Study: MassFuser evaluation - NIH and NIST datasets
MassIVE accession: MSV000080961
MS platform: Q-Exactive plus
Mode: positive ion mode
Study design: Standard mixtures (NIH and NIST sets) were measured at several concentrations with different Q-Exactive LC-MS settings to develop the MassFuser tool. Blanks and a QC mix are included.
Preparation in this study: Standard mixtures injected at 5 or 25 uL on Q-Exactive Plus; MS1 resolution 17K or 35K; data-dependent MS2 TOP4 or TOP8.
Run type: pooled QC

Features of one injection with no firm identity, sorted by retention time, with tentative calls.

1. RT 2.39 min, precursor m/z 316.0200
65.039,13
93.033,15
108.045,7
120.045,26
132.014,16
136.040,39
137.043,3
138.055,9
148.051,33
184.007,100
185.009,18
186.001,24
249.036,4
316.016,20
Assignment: No annotation.

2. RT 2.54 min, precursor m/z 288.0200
65.039,2
68.050,5 (C4H6N+)
92.049,19 (C6H6N+)
93.053,3
108.044,45 (C6H6NO+)
109.048,6
110.060,5 (C6H8NO+)
132.014,4
156.011,100 (C6H6NO2S+)
157.015,15
158.007,18
159.010,2
288.020,3 (precursor)
Assignment: [M+H]+ of C10H10ClN3O3S; best candidate, uncertain: Cc1onc(NS(=O)(=O)c2ccc(N)cc2)c1Cl. (p = 0.67).
Candidates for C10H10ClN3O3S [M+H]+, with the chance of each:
- Cc1onc(NS(=O)(=O)c2ccc(N)cc2)c1Cl (0.67)
- not listed (0.33)

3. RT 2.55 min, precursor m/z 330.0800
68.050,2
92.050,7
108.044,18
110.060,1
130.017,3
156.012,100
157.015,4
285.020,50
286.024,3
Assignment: Tentative formulas, best first: C17H16NO4S+ 0.66. Top candidate: [M+H]+ of C17H15NO4S. If C17H16NO4S+: fragment formulas: 285.020 C15H9O4S+, 156.012 C6H6NO2S+, 108.044 C6H6NO+, 92.050 C6H6N+.

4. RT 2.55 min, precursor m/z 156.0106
53.940,21
65.039,21 (C5H5+ (CHNO2S lost))
68.050,19 (C4H6N+ (C2O2S lost))
72.937,20
92.050,83 (C6H6N+ (O2S lost))
108.045,100 (C6H6NO+ (OS lost))
110.060,38
113.964,36 (C3NO2S+ (C3H6 lost))
126.956,32
131.975,18
133.950,15
144.966,18
151.961,10
156.011,9 (precursor)
Assignment: C6H6NO2S+; most likely C6H5NO2S as [M+H]+. No structure assigned. (p = 0.82)

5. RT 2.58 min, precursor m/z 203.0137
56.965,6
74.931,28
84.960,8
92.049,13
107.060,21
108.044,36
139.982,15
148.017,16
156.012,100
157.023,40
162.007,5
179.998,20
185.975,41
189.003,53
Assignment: Not annotated.

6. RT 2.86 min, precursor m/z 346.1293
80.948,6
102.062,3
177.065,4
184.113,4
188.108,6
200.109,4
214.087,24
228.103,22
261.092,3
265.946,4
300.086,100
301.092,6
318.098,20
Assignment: Precursor loses C2H4 to 318.098, C5H8O4 to 214.087. Tentative formulas, best first: C18H20NO6+ 0.86; C13H25NNaO6S+ 0.11. Top candidate: [M+H]+ of C18H19NO6. If C18H20NO6+: peaks explained: 318.098 C16H16NO6+, 300.086 C16H14NO5+, 228.103 C14H14NO2+, 214.087 C13H12NO2+, 188.108 C12H14NO+, 184.113 C13H14N+.

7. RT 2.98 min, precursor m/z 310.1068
59.050,23 (C3H7O+)
118.116,3
198.024,3
238.086,32 (C15H12NO2+ (C3H4O2 lost))
282.075,39 (C16H12NO4+ (C2H4 lost))
286.921,12
310.106,100 (precursor)
Assignment: Tentative composition C18H16NO4+. (p = 0.67).
Candidates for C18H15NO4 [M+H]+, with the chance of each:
- ethyl 4-(1,3-dioxo-4H-isoquinolin-2-yl)benzoate, CCOC(=O)c1ccc(N2C(=O)Cc3ccccc3C2=O)cc1 (0.22)
- not listed (0.78)

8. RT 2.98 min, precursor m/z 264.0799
53.039,3 (C4H5+)
77.039,1 (C6H5+ phenyl)
95.049,23 (C6H7O+)
105.045,2 (C6H5N2+)
123.079,22 (C6H9N3+•)
127.920,1
141.001,26 (C6H5O2S+ (piece *S(=O)(=O)c1ccccc1))
170.839,1
198.103,9 (C12H12N3+ (H2O2S lost))
200.118,2 (C12H14N3+ (O2S lost))
221.045,2
246.070,2 (C12H12N3OS+ (H2O lost))
251.061,1
264.080,100 (precursor)
Assignment: Likely N-(4,6-dimethylpyrimidin-2-yl)benzenesulfonamide, Cc1cc(C)nc(NS(=O)(=O)c2ccccc2)n1 (C12H13N3O2S, [M+H]+). (p = 0.76).
Candidates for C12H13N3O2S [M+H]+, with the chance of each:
- N-(4,6-dimethylpyrimidin-2-yl)benzenesulfonamide, Cc1cc(C)nc(NS(=O)(=O)c2ccccc2)n1 (0.76)
- not listed (0.24)

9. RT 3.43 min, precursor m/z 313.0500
56.981,6
71.028,5
117.903,5
124.087,41 (C6H10N3+)
137.898,6
142.006,13 (C6H5ClNO+)
163.902,6
189.972,21 (C6H5ClNO2S+)
204.044,100 (C11H9ClN2+•)
248.901,8
313.053,59 (precursor)
Assignment: [M+H]+ of C12H13ClN4O2S; best candidate, uncertain: Cc1cc(C)nc(NS(=O)(=O)c2ccc(N)c(Cl)c2)n1. Class: Benzene and substituted derivatives. (p = 0.53).
Candidates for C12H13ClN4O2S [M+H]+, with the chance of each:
- Cc1cc(C)nc(NS(=O)(=O)c2ccc(N)c(Cl)c2)n1 (0.53)
- Cc1cc(C)nc(NS(=O)(=O)c2ccc(N)cc2Cl)n1 (0.16)
- Cc1cc(C)nc(NS(=O)(=O)c2ccc(NCl)cc2)n1 (0.04)
- not listed (0.27)

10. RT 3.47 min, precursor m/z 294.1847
84.081,27 (C5H10N+)
90.977,50
107.049,14 (C7H7O+)
117.070,10 (C9H9+)
117.998,8
121.065,12 (C8H9O+)
133.065,7 (C9H9O+)
136.008,12
154.018,7
158.965,14
195.081,8 (C14H11O+ (C6H13N lost))
207.082,9
249.129,40 (C18H17O+ (C2H7N lost))
294.184,100 (precursor)
Assignment: C20H24NO+; most likely C20H23NO as [M+H]+. No structure assigned. (p = 0.86).
Candidates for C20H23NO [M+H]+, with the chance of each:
- CN(C)CCC=C1c2ccccc2CCc2cc(O)ccc21 (0.22)
- CN(C)CCC=C1c2ccccc2CCc2ccc(O)cc21 (0.10)
- CN(C)CCC=C1c2ccccc2CCc2c(O)cccc21 (in silico) (0.03)
- not listed (0.65)

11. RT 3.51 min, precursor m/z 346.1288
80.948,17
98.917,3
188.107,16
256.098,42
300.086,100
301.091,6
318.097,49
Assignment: Precursor loses C2H4 to 318.097, C2H6O to 300.086. Tentative formulas, best first: C18H20NO6+ 0.85. Top candidate: [M+H]+ of C18H19NO6. If C18H20NO6+: fragments: 318.097 C16H16NO6+, 300.086 C16H14NO5+, 256.098 C15H14NO3+, 188.107 C12H14NO+.

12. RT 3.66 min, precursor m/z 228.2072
55.935,9
72.081,100 (C4H10N+)
84.960,3
105.935,12
123.945,3
128.951,18
135.945,3
146.961,4
153.956,3
156.139,47 (C9H18NO+ (C3H8N2 lost))
163.940,44
181.951,17
183.150,44 (C10H19N2O+ (C2H7N lost))
186.956,12
Assignment: Tentative composition C12H26N3O+. This spectrum alone may not be enough to confirm it. (p = 0.71)

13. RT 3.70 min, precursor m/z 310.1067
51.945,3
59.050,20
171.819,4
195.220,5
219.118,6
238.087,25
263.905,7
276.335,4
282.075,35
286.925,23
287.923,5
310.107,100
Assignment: Precursor loses C2H4 to 282.075.

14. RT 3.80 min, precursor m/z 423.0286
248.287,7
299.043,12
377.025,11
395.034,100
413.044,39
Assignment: Precursor loses CO to 395.034, CH2O2 to 377.025.

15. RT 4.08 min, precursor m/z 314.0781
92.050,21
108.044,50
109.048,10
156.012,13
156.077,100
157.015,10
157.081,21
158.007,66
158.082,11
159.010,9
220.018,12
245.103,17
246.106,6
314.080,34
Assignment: Not annotated.

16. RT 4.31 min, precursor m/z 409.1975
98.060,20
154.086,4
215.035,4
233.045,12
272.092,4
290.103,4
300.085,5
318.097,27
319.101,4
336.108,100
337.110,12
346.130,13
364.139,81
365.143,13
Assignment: Precursor loses C2H7N to 364.139.

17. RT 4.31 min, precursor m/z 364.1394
98.060,21 (C5H8NO+)
126.092,5 (C7H12NO+)
154.087,9 (C8H12NO2+)
189.055,10 (C11H9O3+)
206.929,13
224.940,12
230.118,4 (C14H16NO2+)
233.045,13 (C12H9O5+)
300.087,4 (C16H14NO5+ (C2H8O2 lost))
318.099,18 (C16H16NO6+ (C2H6O lost))
336.108,100 (C16H18NO7+ (C2H4 lost))
337.111,5
346.132,4
364.139,13 (precursor)
Assignment: Tentative composition C18H22NO7+. (p = 0.62)

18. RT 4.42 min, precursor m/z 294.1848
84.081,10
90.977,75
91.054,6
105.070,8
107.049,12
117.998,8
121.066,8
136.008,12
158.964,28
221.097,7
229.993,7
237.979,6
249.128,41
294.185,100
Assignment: C20H24NO+; most likely C20H23NO as [M+H]+. No structure assigned.

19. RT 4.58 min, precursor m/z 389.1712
51.074,1
89.060,2
298.071,7
316.081,100 (C16H14NO6+ (C4H11N lost))
316.118,4
317.085,9
330.176,2
344.114,19 (C18H18NO6+ (C2H7N lost))
Assignment: Tentative composition C20H25N2O6+. (p = 0.55)

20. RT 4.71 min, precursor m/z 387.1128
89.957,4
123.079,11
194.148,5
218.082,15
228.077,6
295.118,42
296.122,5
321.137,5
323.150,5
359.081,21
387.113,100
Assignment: Precursor loses C2H4 to 359.081. Tentative formulas, best first: C18H19N4O4S+ 0.44.

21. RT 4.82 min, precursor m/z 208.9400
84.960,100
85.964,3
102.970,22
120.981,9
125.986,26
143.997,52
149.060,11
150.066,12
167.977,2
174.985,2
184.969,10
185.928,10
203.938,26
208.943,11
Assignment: Reads as inorganic or metal-containing ion. (p = 0.80)

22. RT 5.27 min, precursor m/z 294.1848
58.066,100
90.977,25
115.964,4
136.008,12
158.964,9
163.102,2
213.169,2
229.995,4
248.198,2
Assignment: Tentative formulas, best first: C20H24NO+ 0.65. Top candidate: [M+H]+ of C20H23NO.

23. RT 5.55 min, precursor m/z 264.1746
70.065,14 (C4H8N+)
91.054,82 (C7H7+ benzyl/tropylium)
105.070,61 (C8H9+)
117.070,62 (C9H9+)
129.070,6 (C10H9+)
155.086,20 (C12H11+)
179.085,8 (C14H11+ (C5H11N lost))
191.086,32 (C15H11+ (C4H11N lost))
205.102,12 (C16H13+ (piece *C=C1c2ccccc2CCc2ccccc21))
218.109,15 (C17H14+•)
219.175,62
233.133,100 (C18H17+ (CH5N lost))
234.136,13
264.175,93 (precursor)
Assignment: Likely Nortriptyline, CNCCC=C1c2ccccc2CCc2ccccc21 (C19H21N, [M+H]+). (p = 0.74).
Candidates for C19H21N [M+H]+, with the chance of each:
- Nortriptyline, CNCCC=C1c2ccccc2CCc2ccccc21 (0.74)
- not listed (0.26)

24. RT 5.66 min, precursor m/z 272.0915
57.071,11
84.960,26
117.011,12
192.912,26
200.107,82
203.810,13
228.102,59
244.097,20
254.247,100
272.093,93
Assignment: Precursor loses CO to 244.097, CO2 to 228.102.

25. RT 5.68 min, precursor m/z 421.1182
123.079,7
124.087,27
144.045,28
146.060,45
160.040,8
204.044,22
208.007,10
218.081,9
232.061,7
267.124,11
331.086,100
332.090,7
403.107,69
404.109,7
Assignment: Precursor loses H2O to 403.107. Tentative formulas, best first: C18H21N4O6S+ 0.26.

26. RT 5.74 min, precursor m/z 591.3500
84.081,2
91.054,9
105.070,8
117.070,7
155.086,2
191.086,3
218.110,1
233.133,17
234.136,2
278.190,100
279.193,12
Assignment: Not annotated.

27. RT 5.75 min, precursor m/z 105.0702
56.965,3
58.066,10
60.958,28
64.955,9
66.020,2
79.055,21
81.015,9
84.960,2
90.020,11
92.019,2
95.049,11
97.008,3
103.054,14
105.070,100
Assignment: The ion is C8H9+.

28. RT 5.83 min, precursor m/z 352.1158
80.948,4
174.060,3
175.793,3
315.253,3
334.105,13 (C18H17NNaO4+ (H2O lost))
352.116,100 (precursor)
Assignment: Tentative composition C18H19NNaO5+. (p = 0.52)

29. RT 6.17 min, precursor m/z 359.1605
56.082,2
99.093,2
166.125,2
282.076,11 (C16H12NO4+ (C3H11NO lost))
300.052,4
300.086,100 (C16H14NO5+ (C3H9N lost))
301.091,14
328.119,12 (C18H18NO5+ (CH5N lost))
Assignment: Tentative composition C19H23N2O5+. (p = 0.51)
